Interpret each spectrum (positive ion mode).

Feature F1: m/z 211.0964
major [over 33%]	167.070 [C9H11O3+],149.060 [C9H9O2+]
moderate [8 to 33%]	181.086 [C10H13O3+],121.065 [C8H9O+],93.070 [C7H9+],125.060 [C7H9O2+],193.122
minor [up to 8%]	95.085 [C7H11+],211.096 [precursor],125.096,99.044 [C5H7O2+],165.127,105.070 [C8H9+],91.054 [C7H7+],123.080 [C8H11O+],151.075 [C9H11O2+],166.062,81.070 [C6H9+],161.060 [C10H9O2+],95.049 [C6H7O+],109.065 [C7H9O+],133.101 [C10H13+]
Annotation: Ion formula C11H15O4+; adduct and structure open. A better scan would help confirm this. RT = 172 s

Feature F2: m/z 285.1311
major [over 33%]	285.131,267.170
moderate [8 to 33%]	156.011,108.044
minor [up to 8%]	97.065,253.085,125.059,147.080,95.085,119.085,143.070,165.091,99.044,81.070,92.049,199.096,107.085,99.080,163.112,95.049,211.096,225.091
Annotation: Ion formula probably C12H22NaO6+. Another ion of the same compound would help confirm this. RT = 175 s

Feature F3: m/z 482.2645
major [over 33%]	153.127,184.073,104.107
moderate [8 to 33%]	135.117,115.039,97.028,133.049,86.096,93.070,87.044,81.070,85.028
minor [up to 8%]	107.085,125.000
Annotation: Small ions: 153.127 C10H17O+, 135.117 C10H15+, 115.039 C5H7O3+, 107.085 C8H11+, 104.107 C5H14NO+, 97.028 C5H5O2+, 93.070 C7H9+, 87.044 C4H7O2+, 86.096 C5H12N+, 85.028 C4H5O2+, 81.070 C6H9+. Often a marker: 104.107 (choline); isomers are possible. Formula candidates: C27H36N3O5+ (93% of fragment height); C25H41NO6P+ (98% of fragment height). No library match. RT = 176 s

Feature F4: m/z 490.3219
major [over 33%]	89.060 [C4H9O2+],103.075 [C5H11O2+ from *CCOCCOC],133.086 [C6H13O3+]
moderate [8 to 33%]	147.101 [C7H15O3+ from *CCOCCOCCOC],473.295 [C21H45O11+],177.112 [C8H17O4+],87.044 [C4H7O2+]
minor [up to 8%]	127.039 [C6H7O3+],103.039 [C4H7O3+],490.321 [precursor],117.091,131.071
Annotation: [M+NH4]+ of C21H44O11, probably COCCOCCOCCOCCOCCOCCOCCOCCOCCOCCO. RT = 176 s.
Structure candidates for C21H44O11 [M+NH4]+, most likely first: COCCOCCOCCOCCOCCOCCOCCOCCOCCOCCO (75%); something else (25%)

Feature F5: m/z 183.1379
major [over 33%]	95.049 [C6H7O+],123.117 [C9H15+],95.085 [C7H11+],123.044,123.080 [C8H11O+],165.091,99.044 [C5H7O2+],125.060 [C7H9O2+],137.096 [C9H13O+],97.065 [C6H9O+]
moderate [8 to 33%]	141.127 [C9H17O+],81.070 [C6H9+],93.070 [C7H9+],155.070,109.065 [C7H9O+],140.047,125.096,147.080,183.137 [precursor],89.060,119.086 [C9H11+],155.106 [C9H15O2+]
Annotation: Likely formula C11H18O2 ([M+H]+, ion C11H19O2+). RT = 178 s.
Structure candidates for C11H18O2 [M+H]+, most likely first: 6-(3-hexenyl)tetrahydro-2H-pyran-2-one, CCC=CCCC1CCCC(=O)O1 (11%); something else (89%)

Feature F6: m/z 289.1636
major [over 33%]	133.101 [C10H13+],151.112 [C10H15O+],289.164 [precursor],161.096 [C11H13O+]
moderate [8 to 33%]	109.101 [C8H13+],179.106 [C11H15O2+],91.054 [C7H7+],215.128 [C11H19O4+],105.070 [C8H9+],107.085 [C8H11+],143.085 [C11H11+],173.117 [C9H17O3+],119.085 [C9H11+]
minor [up to 8%]	81.070 [C6H9+],123.080 [C8H11O+],93.070 [C7H9+],197.117 [C11H17O3+],151.075 [C9H11O2+],95.049 [C6H7O+],169.122 [C10H17O2+],117.070 [C9H9+],123.117 [C9H15+]
Annotation: A weak lead: MG 11:2;O2, C14H24O6, [M+H]+. RT = 178 s

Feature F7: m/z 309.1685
major [over 33%]	309.168 [precursor]
moderate [8 to 33%]	291.159 [C17H23O4+],167.106 [C10H15O2+],149.096 [C10H13O+],99.044 [C5H7O2+],109.065 [C7H9O+],123.080 [C8H11O+],125.096,107.085 [C8H11+],135.081,93.070 [C7H9+],291.196,163.112 [C11H15O+]
minor [up to 8%]	121.101 [C9H13+],97.065 [C6H9O+],137.096 [C9H13O+],205.122 [C13H17O2+],119.085 [C9H11+],165.091 [C10H13O2+],273.149 [C17H21O3+],95.049 [C6H7O+],121.065 [C8H9O+]
Annotation: Ion formula probably C17H25O5+. A better scan would help confirm this. RT = 179 s

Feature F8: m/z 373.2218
major [over 33%]	135.117 [C10H15+],109.101 [C8H13+],193.158 [C13H21O+],175.148 [C13H19+],119.085 [C9H11+]
moderate [8 to 33%]	211.170 [C13H23O2+],95.085 [C7H11+],133.101 [C10H13+],137.096 [C9H13O+],107.085 [C8H11+],123.080 [C8H11O+],121.101 [C9H13+],151.148 [C11H19+]
minor [up to 8%]	93.070 [C7H9+],109.065 [C7H9O+],193.049 [C10H9O4+],81.070 [C6H9+],151.112 [C10H15O+],149.132 [C11H17+],83.049 [C5H7O+],123.117 [C9H15+],137.060 [C8H9O2+]
Annotation: Likely formula C19H32O7 ([M+H]+, ion C19H33O7+). Class: Fatty Acyls. RT = 179 s.
Structure candidates for C19H32O7 [M+H]+, most likely first: CC1=CC(=O)CC(C)(C)C1CCC(C)OC1OC(CO)C(O)C(O)C1O (12%); something else (88%)

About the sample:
Species named by the depositors: Homo sapiens
Acquired on: Q Exactive
Setting: house
Material: surface swab
Extract: ethanol
Study: Homechem LCMS data
